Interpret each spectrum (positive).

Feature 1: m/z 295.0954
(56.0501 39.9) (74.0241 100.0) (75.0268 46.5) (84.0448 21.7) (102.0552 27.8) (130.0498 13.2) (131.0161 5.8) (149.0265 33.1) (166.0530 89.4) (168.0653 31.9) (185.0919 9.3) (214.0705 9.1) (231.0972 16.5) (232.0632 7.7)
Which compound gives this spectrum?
[M+H]+ of C10H18N2O6S; best candidate, uncertain: gamma-Glutamyl-methionine sulfoxide, C[S+]([O-])CCC(NC(=O)CCC(N)C(=O)O)C(=O)O. Class: Carboxylic acids and derivatives. (p = 0.55). RT = 62 s.
Structure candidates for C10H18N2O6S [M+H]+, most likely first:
  gamma-Glutamyl-methionine sulfoxide, C[S+]([O-])CCC(NC(=O)CCC(N)C(=O)O)C(=O)O (55%)
  C[S+]([O-])CCC(NC(=O)C(N)CCC(=O)O)C(=O)O (4%)
  not listed (41%)
Assigned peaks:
  m/z 231.0972 C9H15N2O5+ loss of CH4OS
  m/z 214.0705 C9H12NO5+ loss of CH7NOS
  m/z 185.0919 C8H13N2O3+ loss of C2H6O3S
  m/z 168.0653 C8H10NO3+ loss of C2H9NO3S
  m/z 166.0530 C5H12NO3S+ loss of C5H7NO3
  m/z 149.0265 C5H9O3S+ loss of C5H10N2O3
  m/z 131.0161 C5H7O2S+ loss of C5H12N2O4
  m/z 130.0498 C5H8NO3+ loss of C5H11NO3S
  m/z 102.0552 C4H8NO2+ loss of C6H11NO4S
  m/z 84.0448 C4H6NO+
  m/z 74.0241 C2H4NO2+
  m/z 56.0501 C3H6N+

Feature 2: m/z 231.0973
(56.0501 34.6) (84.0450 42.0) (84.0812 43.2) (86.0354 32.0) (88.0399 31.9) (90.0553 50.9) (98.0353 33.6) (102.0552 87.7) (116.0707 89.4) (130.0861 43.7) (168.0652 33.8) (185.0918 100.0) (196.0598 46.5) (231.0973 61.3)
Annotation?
Tentatively Aspartyl-proline, NC(CC(=O)O)C(=O)N1CCCC1C(=O)O or a related isomer (C9H14N2O5, [M+H]+). Class: Carboxylic acids and derivatives. (p = 0.66). RT = 65 s.
Structure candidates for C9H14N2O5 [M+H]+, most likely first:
  Aspartyl-proline, NC(CC(=O)O)C(=O)N1CCCC1C(=O)O (66%)
  not listed (34%)
Assigned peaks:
  m/z 231.0973 precursor
  m/z 185.0918 C8H13N2O3+ loss of CH2O2
  m/z 168.0652 C8H10NO3+ loss of CH5NO2
  m/z 130.0861 C6H12NO2+ loss of C3H3NO3
  m/z 116.0707 C5H10NO2+ loss of C4H5NO3
  m/z 102.0552 C4H8NO2+ loss of C5H7NO3
  m/z 90.0553 C3H8NO2+ loss of C6H7NO3
  m/z 88.0399 C3H6NO2+ loss of C6H9NO3
  m/z 84.0812 C5H10N+ loss of C4H5NO5
  m/z 84.0450 C4H6NO+ loss of C5H9NO4
  m/z 56.0501 C3H6N+ loss of C6H9NO5

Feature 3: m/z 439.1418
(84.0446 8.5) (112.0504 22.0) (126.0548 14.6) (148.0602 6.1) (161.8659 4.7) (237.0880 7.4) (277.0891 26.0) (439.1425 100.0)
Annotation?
Neutral losses: C6H10O5 to 277.0891. Small ions: 126.0548 C6H8NO2+, 112.0504 C4H6N3O+, 84.0446 C4H6NO+. Possible markers: 84.0446 (glutamate or glutamine fragment). RT = 67 s

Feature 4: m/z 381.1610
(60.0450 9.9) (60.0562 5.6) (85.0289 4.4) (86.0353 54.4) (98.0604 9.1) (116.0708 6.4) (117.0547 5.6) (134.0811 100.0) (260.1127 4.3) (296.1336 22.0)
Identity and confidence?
Tentative composition C13H25N4O9+. (p = 0.70). RT = 62 s.
Assigned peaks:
  m/z 260.1127 C11H18NO6+ loss of C2H7N3O3
  m/z 134.0811 C5H12NO3+
  m/z 117.0547 C5H9O3+
  m/z 116.0708 C5H10NO2+
  m/z 98.0604 C5H8NO+
  m/z 85.0289 C4H5O2+
  m/z 60.0450 C2H6NO+

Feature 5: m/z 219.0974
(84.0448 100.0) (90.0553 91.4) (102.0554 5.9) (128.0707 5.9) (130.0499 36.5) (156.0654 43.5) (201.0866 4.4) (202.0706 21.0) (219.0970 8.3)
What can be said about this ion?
Tentatively gamma-glutamyl-beta-alanine, NC(CCC(=O)NCCC(=O)O)C(=O)O or a related isomer (C8H14N2O5, [M+H]+). (p = 0.52). RT = 66 s.
Structure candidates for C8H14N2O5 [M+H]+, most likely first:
  gamma-glutamyl-beta-alanine, NC(CCC(=O)NCCC(=O)O)C(=O)O (45%)
  CC(NC(=O)CCC(N)C(=O)O)C(=O)O (4%)
  not listed (51%)
Assigned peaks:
  m/z 219.0970 precursor
  m/z 202.0706 C8H12NO5+ loss of NH3
  m/z 201.0866 C8H13N2O4+ loss of H2O
  m/z 156.0654 C7H10NO3+ loss of CH5NO2
  m/z 130.0499 C5H8NO3+ loss of C3H7NO2
  m/z 128.0707 C6H10NO2+ loss of C2H5NO3
  m/z 102.0554 C4H8NO2+ loss of C4H7NO3
  m/z 90.0553 C3H8NO2+ loss of C5H7NO3
  m/z 84.0448 C4H6NO+ loss of C4H9NO4

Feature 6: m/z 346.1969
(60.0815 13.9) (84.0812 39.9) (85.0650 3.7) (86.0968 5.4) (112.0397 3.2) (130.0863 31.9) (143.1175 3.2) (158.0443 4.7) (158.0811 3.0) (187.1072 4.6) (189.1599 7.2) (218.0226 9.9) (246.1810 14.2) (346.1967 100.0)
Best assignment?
Tentative composition C15H28N3O6+. (p = 0.82). RT = 67 s.
Assigned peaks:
  m/z 346.1967 precursor
  m/z 246.1810 C11H24N3O3+ loss of C4H4O3
  m/z 189.1599 C9H21N2O2+ loss of C6H7NO4
  m/z 187.1072 C8H15N2O3+ loss of C7H13NO3
  m/z 158.0811 C7H12NO3+ loss of C8H16N2O3
  m/z 158.0443 C6H8NO4+ loss of C9H20N2O2
  m/z 143.1175 C7H15N2O+
  m/z 130.0863 C6H12NO2+
  m/z 112.0397 C5H6NO2+
  m/z 86.0968 C5H12N+
  m/z 85.0650 C5H9O+
  m/z 84.0812 C5H10N+
  m/z 60.0815 C3H10N+

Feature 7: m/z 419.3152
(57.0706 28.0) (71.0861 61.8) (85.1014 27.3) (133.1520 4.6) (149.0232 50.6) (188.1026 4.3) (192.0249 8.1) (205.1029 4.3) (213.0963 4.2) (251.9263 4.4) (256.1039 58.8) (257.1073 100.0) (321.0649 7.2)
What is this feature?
Likely formula C26H42O4 ([M+H]+, ion C26H43O4+). (p = 0.70). RT = 67 s.
Structure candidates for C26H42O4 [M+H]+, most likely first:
  Maxacalcitol, C=C1C(=CC=C2CCCC3(C)C2CCC3C(C)OCCC(C)(C)O)CC(O)CC1O (30%)
  Octyl decyl phthalate, CCCCCCCCCCOC(=O)c1ccccc1C(=O)OCCCCCCCC (7%)
  Diisononyl phthalate, CC(C)CCCCCCOC(=O)c1ccccc1C(=O)OCCCCCCC(C)C (6%)
  not listed (57%)
Assigned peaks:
  m/z 149.0232 C8H5O3+
  m/z 85.1014 C6H13+
  m/z 71.0861 C5H11+
  m/z 57.0706 C4H9+

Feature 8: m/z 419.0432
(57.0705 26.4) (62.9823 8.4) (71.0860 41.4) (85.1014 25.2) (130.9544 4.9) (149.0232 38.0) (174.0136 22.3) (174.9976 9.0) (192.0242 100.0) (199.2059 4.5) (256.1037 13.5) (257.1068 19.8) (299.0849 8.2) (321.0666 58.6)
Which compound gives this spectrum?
Neutral losses: H3PO4 to 321.0666. Small ions: 149.0232 C8H5O3+, 85.1014 C6H13+, 71.0860 C5H11+. Possible markers: 149.0232 (phthalate). RT = 62 s

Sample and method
Source: Synechococcus elongatus
Mass spectrometer: Q Exactive HF
Preparation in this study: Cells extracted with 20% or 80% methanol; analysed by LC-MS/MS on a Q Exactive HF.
This injection: extract: 80% methanol; genotype: cutA knockout; strain: PCC 7942
Project: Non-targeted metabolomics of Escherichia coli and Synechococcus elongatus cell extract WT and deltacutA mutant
